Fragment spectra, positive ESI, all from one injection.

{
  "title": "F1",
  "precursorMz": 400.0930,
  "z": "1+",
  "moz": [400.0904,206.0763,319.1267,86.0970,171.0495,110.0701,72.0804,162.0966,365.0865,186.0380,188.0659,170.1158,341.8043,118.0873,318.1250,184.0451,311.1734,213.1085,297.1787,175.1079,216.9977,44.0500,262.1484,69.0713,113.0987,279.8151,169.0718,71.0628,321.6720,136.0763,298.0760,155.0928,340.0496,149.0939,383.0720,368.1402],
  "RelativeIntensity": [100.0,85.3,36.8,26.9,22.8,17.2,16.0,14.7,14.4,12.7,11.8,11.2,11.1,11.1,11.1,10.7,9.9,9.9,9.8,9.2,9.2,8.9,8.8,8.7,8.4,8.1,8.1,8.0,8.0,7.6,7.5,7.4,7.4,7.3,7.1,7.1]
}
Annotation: Low-mass fragments fit 136.0763 C8H10NO+, 86.0970 C5H12N+, 72.0804 C4H10N+, 44.0500 C2H6N+. Possible markers: 86.0970 (leucine or isoleucine immonium). Tentative formulas, best first: C17H17F3N3O3S+, score 0.40.

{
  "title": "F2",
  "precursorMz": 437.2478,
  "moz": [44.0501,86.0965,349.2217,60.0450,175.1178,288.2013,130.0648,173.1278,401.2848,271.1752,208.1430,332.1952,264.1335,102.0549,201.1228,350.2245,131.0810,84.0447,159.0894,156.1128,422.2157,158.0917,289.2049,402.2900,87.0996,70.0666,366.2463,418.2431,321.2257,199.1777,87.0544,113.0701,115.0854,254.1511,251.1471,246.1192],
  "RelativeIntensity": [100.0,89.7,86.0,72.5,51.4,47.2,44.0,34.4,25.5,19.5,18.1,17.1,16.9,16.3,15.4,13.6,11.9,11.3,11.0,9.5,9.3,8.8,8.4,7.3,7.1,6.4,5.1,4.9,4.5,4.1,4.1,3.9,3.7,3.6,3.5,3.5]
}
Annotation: Low-mass fragments fit 130.0648 C9H8N+, 102.0549 C4H8NO2+, 86.0965 C5H12N+, 84.0447 C4H6NO+, 60.0450 C2H6NO+, 44.0501 C2H6N+. Possible markers: 130.0648 (indole methylene), 86.0965 (leucine or isoleucine immonium).

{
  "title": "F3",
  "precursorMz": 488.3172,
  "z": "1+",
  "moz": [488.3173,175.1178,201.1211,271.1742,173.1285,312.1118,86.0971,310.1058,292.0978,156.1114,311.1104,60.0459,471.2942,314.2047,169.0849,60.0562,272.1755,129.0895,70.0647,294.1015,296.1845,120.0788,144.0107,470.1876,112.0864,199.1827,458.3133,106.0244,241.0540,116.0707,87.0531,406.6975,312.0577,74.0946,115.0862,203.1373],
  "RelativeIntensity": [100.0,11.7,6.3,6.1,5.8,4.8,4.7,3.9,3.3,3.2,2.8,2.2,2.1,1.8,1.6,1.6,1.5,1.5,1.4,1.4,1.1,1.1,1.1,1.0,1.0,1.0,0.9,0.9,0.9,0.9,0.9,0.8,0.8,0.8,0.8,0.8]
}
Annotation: Ion formula probably C21H42N7O6+. Confidence 0.76.
Peak assignments: 488.3173 C21H42N7O6+ precursor; 471.2942 C21H39N6O6+ (NH3 lost); 292.0978 C7H14N7O6+; 175.1178 C6H15N4O2+; 173.1285 C8H17N2O2+; 169.0849 C9H13O3+; 116.0707 C5H10NO2+; 115.0862 C5H11N2O+; 112.0864 C5H10N3+; 86.0971 C5H12N+; 70.0647 C4H8N+

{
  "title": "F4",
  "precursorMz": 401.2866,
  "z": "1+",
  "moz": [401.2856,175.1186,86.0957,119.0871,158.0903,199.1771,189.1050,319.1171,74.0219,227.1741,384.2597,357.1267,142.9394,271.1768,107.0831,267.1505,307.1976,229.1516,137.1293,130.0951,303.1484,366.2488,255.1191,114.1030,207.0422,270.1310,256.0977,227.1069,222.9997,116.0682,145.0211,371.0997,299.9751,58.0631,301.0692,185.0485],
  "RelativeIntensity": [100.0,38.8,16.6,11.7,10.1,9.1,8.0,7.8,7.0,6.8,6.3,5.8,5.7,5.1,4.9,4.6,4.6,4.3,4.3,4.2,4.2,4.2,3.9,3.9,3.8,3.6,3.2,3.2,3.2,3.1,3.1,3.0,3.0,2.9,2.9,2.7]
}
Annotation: C18H37N6O4+; most likely C18H36N6O4 as [M+H]+. No structure assigned. Confidence 0.74.
Peak assignments: 401.2856 C18H37N6O4+ precursor; 384.2597 C18H34N5O4+ (NH3 lost); 366.2488 C18H32N5O3+ (H2O + NH3 lost); 307.1976 C15H25N5O2+•; 271.1768 C12H23N4O3+; 227.1741 C12H23N2O2+; 175.1186 C6H15N4O2+; 114.1030 C5H12N3+; 86.0957 C5H12N+
Ranked candidates for C18H36N6O4 [M+H]+: IIR, CCC(C)C(N)C(=O)NC(C(=O)NC(CCCN=C(N)N)C(=O)O)C(C)CC (17%); leucylisoleucylarginine, CCC(C)C(NC(=O)C(N)CC(C)C)C(=O)NC(CCCN=C(N)N)C(=O)O (11%); leucylleucylarginine, CC(C)CC(N)C(=O)NC(CC(C)C)C(=O)NC(CCCN=C(N)N)C(=O)O (10%); none of these (62%)

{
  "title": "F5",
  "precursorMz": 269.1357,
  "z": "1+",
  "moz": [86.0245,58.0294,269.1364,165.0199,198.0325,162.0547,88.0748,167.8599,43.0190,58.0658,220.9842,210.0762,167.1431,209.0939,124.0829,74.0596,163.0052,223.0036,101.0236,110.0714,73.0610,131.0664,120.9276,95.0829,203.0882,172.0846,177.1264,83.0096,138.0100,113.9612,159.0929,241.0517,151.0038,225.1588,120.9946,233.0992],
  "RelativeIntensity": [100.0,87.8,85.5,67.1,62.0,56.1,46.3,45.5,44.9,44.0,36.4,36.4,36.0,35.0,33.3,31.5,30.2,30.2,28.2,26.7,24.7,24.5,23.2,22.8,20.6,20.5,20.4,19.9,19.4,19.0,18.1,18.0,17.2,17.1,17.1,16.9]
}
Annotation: Low-mass fragments fit 101.0236 C4H5O3+, 88.0748 C4H10NO+, 74.0596 C3H8NO+, 58.0658 C3H8N+, 58.0294 C2H4NO+, 43.0190 C2H3O+.

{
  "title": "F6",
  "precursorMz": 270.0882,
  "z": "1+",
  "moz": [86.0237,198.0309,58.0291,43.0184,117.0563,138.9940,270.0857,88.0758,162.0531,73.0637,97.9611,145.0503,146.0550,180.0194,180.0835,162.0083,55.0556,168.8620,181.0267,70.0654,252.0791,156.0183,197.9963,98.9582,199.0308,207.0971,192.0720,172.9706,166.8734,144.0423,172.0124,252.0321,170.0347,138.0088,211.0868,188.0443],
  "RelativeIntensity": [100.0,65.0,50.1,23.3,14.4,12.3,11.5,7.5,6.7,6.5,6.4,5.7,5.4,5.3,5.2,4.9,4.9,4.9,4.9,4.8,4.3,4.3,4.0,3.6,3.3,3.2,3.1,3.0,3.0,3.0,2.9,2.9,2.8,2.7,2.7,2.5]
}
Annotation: Tentative formulas, best first: C12H17NO4P+, score 0.86. If right, neutral C12H16NO4P, [M+H]+. Assuming C12H17NO4P+: main product ions: 252.0791 C12H15NO3P+, 198.0309 C8H9NO3P+, 88.0758 C4H10NO+, 73.0637 C4H9O+, 70.0654 C4H8N+, 58.0291 C2H4NO+, 43.0184 C2H3O+.

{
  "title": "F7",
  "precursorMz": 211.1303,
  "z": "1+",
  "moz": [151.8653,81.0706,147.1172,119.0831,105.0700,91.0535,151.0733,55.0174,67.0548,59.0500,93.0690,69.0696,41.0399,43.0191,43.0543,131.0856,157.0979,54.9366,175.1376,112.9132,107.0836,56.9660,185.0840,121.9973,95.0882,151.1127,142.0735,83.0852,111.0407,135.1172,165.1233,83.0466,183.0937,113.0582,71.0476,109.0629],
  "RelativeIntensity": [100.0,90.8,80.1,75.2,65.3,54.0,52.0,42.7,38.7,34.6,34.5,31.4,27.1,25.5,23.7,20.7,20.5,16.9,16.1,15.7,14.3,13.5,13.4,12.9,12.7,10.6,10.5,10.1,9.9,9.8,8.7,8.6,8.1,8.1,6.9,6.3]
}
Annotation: Ion formula probably C10H20NaO3+. Confidence 0.66.
Peak assignments: 151.0733 C7H12NaO2+ (C3H8O lost); 135.1172 C10H15+ (H5NaO3 lost); 111.0407 C4H8NaO2+; 109.0629 C5H10NaO+; 105.0700 C8H9+; 93.0690 C7H9+; 91.0535 C7H7+; 83.0852 C6H11+; 83.0466 C3H8NaO+; 81.0706 C6H9+; 69.0696 C5H9+; 67.0548 C5H7+; 59.0500 C3H7O+; 55.0174 C3H3O+; 43.0543 C3H7+
Ranked candidates for C10H20O3 [M+Na]+: 3-Hydroxydecanoic acid, CCCCCCCC(O)CC(=O)O (10%); none of these (90%)

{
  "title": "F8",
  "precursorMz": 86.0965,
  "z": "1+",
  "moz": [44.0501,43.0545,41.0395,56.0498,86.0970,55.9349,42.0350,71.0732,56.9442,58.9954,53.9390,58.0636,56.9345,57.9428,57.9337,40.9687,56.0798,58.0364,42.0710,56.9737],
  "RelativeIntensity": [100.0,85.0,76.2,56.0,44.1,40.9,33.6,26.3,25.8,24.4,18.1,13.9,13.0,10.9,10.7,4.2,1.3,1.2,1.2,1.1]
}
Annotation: C5H12N+; most likely C5H11N as [M+H]+. No structure assigned. Confidence 0.82.
Peak assignments: 86.0970 C5H12N+ precursor; 56.0498 C3H6N+ (C2H6 lost); 44.0501 C2H6N+ (C3H6 lost); 43.0545 C3H7+ (C2H5N lost); 42.0350 C2H4N+ (C3H8 lost); 41.0395 C3H5+ (C2H7N lost)
Ranked candidates for C5H11N [M+H]+: 1-propylaziridine, CCCN1CC1 (5%); 3-methylbutan-1-imine, CC(C)CC=N (5%); pentan-2-imine, CCCC(C)=N (4%); none of these (86%)

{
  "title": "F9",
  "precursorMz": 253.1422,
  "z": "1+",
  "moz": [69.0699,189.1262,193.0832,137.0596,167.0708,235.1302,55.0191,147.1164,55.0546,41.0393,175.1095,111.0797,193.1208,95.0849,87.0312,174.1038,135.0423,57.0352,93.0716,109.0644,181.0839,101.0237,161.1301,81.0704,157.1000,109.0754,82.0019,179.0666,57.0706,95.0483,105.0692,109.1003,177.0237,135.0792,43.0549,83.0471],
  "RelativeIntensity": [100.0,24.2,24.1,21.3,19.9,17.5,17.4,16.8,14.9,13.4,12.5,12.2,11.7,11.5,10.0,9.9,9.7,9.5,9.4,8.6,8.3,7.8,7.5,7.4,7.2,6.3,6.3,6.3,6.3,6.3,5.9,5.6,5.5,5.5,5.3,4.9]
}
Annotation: Ion formula probably C14H21O4+. Confidence 0.79.
Peak assignments: 193.1208 C12H17O2+ (C2H4O2 lost); 189.1262 C13H17O+ (CH2O2 + H2O lost); 167.0708 C9H11O3+ (C5H10O lost); 157.1000 C12H13+ (C2H8O4 lost); 147.1164 C11H15+; 137.0596 C8H9O2+; 135.0792 C9H11O+; 111.0797 C7H11O+; 109.1003 C8H13+; 109.0644 C7H9O+; 105.0692 C8H9+; 101.0237 C4H5O3+; 95.0849 C7H11+; 95.0483 C6H7O+; 81.0704 C6H9+; 69.0699 C5H9+; 57.0706 C4H9+; 55.0546 C4H7+; 43.0549 C3H7+; 41.0393 C3H5+

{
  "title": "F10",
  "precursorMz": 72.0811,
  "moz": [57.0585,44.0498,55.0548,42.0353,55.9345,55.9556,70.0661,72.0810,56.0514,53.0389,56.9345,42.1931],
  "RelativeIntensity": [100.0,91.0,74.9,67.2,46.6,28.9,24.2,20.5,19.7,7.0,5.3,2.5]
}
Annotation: Ion formula probably C4H10N+. The call may need more than this one scan.

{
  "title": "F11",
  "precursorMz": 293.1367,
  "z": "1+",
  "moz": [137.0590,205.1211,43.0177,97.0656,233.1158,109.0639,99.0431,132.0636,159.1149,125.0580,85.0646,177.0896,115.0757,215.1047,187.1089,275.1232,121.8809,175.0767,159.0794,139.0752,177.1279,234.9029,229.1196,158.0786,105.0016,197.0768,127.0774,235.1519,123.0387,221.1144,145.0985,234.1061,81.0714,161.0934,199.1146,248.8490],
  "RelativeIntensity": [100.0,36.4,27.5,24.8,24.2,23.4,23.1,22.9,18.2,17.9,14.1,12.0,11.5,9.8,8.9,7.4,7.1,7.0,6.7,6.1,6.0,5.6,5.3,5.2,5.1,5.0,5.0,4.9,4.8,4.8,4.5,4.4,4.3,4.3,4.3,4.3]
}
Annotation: Losses from the precursor: C2H4O2 to 233.1158. Low-mass fragments fit 97.0656 C6H9O+, 43.0177 C2H3O+. Tentative formulas, best first: C14H22NaO5+, score 0.12.

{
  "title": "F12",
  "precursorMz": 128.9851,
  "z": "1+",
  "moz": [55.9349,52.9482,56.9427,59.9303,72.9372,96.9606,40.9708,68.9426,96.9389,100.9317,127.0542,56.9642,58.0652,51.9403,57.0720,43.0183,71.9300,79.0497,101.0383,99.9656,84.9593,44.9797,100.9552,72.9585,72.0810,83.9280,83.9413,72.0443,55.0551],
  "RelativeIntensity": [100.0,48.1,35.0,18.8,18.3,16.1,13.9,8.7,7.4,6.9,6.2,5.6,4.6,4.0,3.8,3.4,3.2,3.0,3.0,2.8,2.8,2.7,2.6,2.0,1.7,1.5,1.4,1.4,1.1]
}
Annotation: Likely inorganic or metal-containing ion. Confidence 0.80.

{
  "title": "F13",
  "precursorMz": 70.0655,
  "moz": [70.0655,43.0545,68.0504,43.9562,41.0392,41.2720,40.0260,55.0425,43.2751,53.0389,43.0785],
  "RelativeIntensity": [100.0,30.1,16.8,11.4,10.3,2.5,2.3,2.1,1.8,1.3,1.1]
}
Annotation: Ion formula C4H8N+; adduct and structure open. Confidence 0.99.
Peak assignments: 70.0655 C4H8N+ precursor; 53.0389 C4H5+ (NH3 lost); 43.0545 C3H7+ (HCN lost); 41.0392 C3H5+ (CH3N lost)

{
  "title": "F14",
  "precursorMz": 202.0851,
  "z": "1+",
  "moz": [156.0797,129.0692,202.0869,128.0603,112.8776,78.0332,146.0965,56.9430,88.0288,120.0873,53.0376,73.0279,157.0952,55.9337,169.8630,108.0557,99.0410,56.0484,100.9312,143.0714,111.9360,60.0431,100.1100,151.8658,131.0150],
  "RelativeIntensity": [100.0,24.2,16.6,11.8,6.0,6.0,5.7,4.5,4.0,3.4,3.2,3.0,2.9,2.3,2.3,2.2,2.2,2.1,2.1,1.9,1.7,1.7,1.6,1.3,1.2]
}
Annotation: Losses from the precursor: CH2O2 to 156.0797. Tentative formulas, best first: C12H12NO2+, score 0.85. If right, neutral C12H11NO2, [M+H]+. Assuming C12H12NO2+: fragments: 156.0797 C11H10N+, 146.0965 C10H12N+, 129.0692 C10H9+, 78.0332 C5H4N+.

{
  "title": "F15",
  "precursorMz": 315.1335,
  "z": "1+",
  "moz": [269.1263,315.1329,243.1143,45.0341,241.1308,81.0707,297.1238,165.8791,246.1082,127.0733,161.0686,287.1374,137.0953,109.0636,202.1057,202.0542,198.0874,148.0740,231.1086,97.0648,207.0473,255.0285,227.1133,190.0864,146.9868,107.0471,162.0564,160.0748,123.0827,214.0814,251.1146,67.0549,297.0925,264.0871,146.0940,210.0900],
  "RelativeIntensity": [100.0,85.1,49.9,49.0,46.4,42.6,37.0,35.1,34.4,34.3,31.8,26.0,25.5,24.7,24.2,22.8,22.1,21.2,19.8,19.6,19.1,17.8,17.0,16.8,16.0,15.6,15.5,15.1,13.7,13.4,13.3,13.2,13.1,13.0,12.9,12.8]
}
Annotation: C17H19N2O4+; most likely C17H18N2O4 as [M+H]+. No structure assigned. Confidence 0.87.
Peak assignments: 315.1329 C17H19N2O4+ precursor; 297.1238 C17H17N2O3+ (H2O lost); 287.1374 C16H19N2O3+ (CO lost); 269.1263 C16H17N2O2+ (CH2O2 lost); 264.0871 C16H12N2O2+•; 251.1146 C13H17NO4+•; 210.0900 C14H12NO+; 198.0874 C10H14O4+•; 190.0864 C11H12NO2+; 160.0748 C10H10NO+; 137.0953 C9H13O+; 109.0636 C7H9O+; 97.0648 C6H9O+; 81.0707 C6H9+; 67.0549 C5H7+; 45.0341 C2H5O+

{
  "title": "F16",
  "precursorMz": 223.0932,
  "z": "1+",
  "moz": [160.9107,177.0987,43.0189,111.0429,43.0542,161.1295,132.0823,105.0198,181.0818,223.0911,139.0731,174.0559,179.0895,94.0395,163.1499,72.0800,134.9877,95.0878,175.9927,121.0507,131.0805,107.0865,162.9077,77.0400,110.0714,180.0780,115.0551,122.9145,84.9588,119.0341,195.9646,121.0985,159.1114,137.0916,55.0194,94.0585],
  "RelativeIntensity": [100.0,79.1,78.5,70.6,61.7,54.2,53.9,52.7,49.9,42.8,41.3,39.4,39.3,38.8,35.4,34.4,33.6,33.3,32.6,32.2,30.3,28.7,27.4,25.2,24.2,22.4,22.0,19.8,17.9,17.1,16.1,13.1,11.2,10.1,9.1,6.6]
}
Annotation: Losses from the precursor: C2H2O to 181.0818, C3H2O3 to 137.0916. Low-mass fragments fit 131.0805 C5H11N2O2+, 107.0865 C8H11+, 72.0800 C4H10N+, 43.0542 C3H7+, 43.0189 C2H3O+.

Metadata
Species: Homo sapiens
Instrument: 6545 Q-TOF LC/MS
Dataset: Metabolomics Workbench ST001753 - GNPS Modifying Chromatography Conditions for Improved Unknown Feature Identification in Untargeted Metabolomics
Tags: GNPS
